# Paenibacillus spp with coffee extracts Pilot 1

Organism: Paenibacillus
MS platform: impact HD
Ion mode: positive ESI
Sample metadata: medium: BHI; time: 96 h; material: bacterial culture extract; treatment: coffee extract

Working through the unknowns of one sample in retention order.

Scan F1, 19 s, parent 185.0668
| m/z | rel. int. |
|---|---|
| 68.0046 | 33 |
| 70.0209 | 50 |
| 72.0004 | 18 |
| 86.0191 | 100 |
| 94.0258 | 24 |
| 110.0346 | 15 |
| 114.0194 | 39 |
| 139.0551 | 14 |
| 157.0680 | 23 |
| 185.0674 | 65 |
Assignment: Losses from the precursor: C2H5NO2 to 110.0346. Fragments with one fitting formula: 114.0194 C4H4NO3+, 110.0346 C4H4N3O+.

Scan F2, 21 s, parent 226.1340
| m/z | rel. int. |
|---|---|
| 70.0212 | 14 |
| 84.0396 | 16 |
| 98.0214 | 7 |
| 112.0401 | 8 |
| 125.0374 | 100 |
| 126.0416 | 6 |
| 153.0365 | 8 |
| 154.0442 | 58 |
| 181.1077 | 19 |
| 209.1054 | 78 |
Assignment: Best ion formula, uncertain: C14H16N3+. This scan alone may not settle the call.

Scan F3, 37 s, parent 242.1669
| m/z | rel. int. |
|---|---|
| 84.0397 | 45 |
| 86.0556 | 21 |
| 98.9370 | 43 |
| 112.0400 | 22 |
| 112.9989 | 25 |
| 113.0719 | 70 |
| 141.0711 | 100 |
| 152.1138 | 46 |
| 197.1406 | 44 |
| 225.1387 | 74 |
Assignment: Losses from the precursor: NH3 to 225.1387.

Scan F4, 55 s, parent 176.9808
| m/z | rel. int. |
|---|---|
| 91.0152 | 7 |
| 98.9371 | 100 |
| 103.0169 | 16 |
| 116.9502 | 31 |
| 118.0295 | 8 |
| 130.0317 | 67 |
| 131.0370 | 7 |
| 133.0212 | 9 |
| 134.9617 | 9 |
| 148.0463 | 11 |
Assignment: Reads as inorganic or metal-containing ion. This scan alone may not settle the call.

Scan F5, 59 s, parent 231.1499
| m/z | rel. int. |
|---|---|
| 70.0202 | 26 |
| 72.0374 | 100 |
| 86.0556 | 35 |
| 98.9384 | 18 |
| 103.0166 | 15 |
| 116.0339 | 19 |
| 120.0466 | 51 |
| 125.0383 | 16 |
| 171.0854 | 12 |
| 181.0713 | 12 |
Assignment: No confident match or formula.

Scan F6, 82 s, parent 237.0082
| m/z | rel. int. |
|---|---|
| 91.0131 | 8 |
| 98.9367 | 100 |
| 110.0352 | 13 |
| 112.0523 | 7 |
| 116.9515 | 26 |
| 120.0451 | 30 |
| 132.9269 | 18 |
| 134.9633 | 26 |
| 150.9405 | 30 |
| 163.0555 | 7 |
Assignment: Reads as inorganic or metal-containing ion.

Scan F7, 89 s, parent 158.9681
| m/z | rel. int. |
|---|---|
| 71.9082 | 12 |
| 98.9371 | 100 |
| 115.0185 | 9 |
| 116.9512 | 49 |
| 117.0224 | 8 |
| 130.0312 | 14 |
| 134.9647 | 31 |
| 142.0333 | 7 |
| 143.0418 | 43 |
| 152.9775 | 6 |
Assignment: Reads as inorganic or metal-containing ion.

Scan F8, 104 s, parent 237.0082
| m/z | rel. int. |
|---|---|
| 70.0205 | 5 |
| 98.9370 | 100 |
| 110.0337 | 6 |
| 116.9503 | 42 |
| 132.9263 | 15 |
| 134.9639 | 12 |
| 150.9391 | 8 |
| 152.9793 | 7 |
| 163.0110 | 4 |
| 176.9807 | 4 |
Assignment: Reads as inorganic or metal-containing ion.

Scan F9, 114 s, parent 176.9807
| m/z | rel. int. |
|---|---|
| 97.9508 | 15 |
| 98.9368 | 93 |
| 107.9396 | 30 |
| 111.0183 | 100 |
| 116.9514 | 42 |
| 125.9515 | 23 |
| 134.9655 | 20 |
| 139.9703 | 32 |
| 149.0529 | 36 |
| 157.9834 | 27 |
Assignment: Reads as inorganic or metal-containing ion. This scan alone may not settle the call.

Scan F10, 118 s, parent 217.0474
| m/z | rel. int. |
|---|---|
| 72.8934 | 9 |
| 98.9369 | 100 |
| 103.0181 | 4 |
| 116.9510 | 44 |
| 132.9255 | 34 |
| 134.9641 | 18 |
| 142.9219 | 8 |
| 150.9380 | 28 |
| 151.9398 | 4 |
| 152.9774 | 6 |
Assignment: Reads as inorganic or metal-containing ion.

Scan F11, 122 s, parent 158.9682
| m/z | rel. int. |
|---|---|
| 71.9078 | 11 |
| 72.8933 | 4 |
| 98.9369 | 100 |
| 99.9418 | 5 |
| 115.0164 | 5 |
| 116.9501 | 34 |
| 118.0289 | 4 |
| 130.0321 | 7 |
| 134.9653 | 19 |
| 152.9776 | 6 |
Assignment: Reads as inorganic or metal-containing ion.

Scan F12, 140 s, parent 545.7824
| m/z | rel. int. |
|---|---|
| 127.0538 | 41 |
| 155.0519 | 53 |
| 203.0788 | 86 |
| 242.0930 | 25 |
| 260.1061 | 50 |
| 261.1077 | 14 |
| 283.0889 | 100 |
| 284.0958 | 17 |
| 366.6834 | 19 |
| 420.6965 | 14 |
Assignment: Fragments with one fitting formula: 127.0538 C10H7+.

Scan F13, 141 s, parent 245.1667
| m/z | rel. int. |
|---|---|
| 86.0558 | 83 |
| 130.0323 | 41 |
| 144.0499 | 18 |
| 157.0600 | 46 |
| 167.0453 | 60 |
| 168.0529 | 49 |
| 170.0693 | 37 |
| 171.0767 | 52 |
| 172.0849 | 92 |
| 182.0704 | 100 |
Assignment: No annotation.

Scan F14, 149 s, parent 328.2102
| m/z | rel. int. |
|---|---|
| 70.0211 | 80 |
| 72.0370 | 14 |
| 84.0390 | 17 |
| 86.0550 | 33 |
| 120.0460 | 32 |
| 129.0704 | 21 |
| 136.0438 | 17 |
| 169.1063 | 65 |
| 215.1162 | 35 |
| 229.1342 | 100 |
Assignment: Fragments with one fitting formula: 129.0704 C10H9+.

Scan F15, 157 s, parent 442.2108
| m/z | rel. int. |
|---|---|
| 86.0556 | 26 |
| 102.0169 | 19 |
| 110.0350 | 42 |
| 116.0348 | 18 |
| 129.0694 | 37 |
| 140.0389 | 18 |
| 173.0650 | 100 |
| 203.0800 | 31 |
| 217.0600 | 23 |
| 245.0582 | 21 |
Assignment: Fragments with one fitting formula: 129.0694 C10H9+, 116.0348 C4H6NO3+, 110.0350 C4H4N3O+.

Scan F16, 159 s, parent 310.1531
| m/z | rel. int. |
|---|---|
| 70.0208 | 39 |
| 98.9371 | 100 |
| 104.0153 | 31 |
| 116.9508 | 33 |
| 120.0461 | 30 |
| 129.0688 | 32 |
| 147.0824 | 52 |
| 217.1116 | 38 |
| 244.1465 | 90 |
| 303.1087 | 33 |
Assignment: No confident match or formula.

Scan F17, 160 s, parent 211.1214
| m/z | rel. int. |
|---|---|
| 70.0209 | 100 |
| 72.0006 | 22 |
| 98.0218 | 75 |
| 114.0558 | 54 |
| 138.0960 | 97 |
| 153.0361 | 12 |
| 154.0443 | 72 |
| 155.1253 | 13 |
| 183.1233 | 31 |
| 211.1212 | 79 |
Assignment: Fragments with one fitting formula: 114.0558 C5H8NO2+.

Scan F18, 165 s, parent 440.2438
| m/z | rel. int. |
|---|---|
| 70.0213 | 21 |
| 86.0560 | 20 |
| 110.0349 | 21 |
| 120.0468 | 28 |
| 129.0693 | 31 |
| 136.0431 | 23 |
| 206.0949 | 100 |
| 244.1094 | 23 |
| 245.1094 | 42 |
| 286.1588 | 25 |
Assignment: Fragments with one fitting formula: 129.0693 C10H9+, 110.0349 C4H4N3O+.

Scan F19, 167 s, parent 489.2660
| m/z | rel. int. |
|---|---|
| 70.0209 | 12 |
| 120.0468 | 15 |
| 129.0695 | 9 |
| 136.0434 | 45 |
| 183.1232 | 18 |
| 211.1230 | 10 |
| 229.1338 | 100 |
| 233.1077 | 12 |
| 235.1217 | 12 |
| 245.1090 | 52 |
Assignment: Fragments with one fitting formula: 129.0695 C10H9+.

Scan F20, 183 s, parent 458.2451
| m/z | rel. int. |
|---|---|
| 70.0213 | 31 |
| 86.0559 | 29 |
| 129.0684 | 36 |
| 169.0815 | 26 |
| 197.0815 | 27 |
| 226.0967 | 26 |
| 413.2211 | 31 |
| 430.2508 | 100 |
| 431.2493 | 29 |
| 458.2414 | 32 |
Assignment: Losses from the precursor: CH3NO to 413.2211.

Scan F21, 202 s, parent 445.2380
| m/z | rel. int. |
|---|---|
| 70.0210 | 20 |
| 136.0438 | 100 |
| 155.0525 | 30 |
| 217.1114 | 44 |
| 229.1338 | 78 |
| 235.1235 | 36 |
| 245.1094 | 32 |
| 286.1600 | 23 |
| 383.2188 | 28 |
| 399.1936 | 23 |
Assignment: Likely magnesium adduct ion: MgC17H38N2O8Na+.

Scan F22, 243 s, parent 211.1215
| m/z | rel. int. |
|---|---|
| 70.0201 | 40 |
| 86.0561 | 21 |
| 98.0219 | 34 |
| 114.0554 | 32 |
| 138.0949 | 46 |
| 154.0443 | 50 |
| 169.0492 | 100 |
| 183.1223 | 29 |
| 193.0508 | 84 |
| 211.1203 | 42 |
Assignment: No annotation.

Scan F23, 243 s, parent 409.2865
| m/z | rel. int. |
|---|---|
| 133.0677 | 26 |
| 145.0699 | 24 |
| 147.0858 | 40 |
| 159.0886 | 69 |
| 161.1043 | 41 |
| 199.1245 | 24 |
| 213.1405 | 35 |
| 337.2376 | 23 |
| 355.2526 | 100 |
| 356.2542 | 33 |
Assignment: Losses from the precursor: 3 H2O to 355.2526.

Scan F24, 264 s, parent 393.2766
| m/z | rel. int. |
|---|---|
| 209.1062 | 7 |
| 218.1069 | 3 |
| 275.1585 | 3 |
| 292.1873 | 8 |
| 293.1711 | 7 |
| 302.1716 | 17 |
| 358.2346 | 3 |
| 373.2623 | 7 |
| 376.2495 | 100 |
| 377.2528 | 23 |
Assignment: Tentative formulas, best first: C22H37N2O4+, score 0.28. Losses from the precursor: NH3 to 376.2495.

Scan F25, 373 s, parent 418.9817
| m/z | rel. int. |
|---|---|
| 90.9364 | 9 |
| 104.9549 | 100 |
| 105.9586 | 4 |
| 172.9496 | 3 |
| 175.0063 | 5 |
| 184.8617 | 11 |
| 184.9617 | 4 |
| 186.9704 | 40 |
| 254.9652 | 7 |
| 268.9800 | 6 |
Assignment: Reads as inorganic or metal-containing ion.

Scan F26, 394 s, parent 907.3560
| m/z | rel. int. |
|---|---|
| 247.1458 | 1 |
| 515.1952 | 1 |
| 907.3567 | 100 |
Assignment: Best ion formula, uncertain: C42H60NaO20+. This scan alone may not settle the call.

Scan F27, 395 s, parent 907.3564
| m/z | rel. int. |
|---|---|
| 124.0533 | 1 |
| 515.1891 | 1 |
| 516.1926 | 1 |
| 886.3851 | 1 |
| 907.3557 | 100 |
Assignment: Best ion formula, uncertain: C42H60NaO20+. This scan alone may not settle the call.

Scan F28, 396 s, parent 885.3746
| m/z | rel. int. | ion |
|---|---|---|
| 119.0511 | 84 |  |
| 377.0429 | 13 |  |
| 649.2124 | 31 | C31H37O15+ |
| 689.2435 | 45 |  |
| 690.2522 | 26 | C34H42O15+• |
| 767.2949 | 68 | C33H51O20+ |
| 768.2974 | 33 |  |
| 807.3243 | 45 | C36H55O20+ (loss of C6H6) |
| 808.3297 | 19 |  |
| 885.3720 | 100 | C42H61O20+ (precursor) |
Assignment: Best ion formula, uncertain: C42H61O20+. This ion alone may not settle the call.

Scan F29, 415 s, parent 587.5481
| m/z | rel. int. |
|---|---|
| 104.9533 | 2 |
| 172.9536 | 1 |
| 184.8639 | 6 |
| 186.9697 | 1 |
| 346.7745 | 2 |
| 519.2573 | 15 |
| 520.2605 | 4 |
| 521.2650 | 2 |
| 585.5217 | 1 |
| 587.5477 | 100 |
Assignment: Reads as inorganic or metal-containing ion. This scan alone may not settle the call.

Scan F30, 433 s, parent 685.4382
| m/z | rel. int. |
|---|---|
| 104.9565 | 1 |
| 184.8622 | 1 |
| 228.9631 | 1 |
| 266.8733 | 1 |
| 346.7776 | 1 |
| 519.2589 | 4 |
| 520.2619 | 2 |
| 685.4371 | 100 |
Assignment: Best ion formula, uncertain: C42H63NaO4P+. This ion alone may not settle the call.

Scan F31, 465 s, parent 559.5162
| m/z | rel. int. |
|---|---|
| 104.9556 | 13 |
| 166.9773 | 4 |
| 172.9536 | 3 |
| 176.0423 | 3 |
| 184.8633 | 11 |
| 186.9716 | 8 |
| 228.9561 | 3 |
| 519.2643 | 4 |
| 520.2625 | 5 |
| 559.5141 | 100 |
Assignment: Reads as inorganic or metal-containing ion.

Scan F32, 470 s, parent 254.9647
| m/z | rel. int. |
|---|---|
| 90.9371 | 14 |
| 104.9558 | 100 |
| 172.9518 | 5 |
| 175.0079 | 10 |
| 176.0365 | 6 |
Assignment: Reads as inorganic or metal-containing ion.

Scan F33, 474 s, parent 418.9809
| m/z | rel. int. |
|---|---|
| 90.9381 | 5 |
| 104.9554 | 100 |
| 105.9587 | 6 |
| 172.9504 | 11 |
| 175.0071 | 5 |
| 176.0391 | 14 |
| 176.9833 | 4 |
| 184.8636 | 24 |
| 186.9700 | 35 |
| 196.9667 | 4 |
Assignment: Reads as inorganic or metal-containing ion.

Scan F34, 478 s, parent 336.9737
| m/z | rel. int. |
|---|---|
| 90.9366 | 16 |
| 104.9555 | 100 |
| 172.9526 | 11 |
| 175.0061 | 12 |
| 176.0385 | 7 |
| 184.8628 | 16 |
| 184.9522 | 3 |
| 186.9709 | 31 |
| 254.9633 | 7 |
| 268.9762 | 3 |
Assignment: Reads as inorganic or metal-containing ion.
